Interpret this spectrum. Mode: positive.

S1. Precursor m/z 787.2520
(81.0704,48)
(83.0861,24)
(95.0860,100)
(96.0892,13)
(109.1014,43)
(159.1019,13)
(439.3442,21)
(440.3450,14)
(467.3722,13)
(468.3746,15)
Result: Formula: undetermined. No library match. RT = 670 s

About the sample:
Instrument: Q Exactive
Run type: standard
Material: standard 7-carboxy-L-NGG
Method: Q Exactive, positive mode, top5 DDA
Title: Pseudonitzschia Cell Extracts 191228
Keywords: Pseudo-Nitzschia, Metabolomics, GNPS
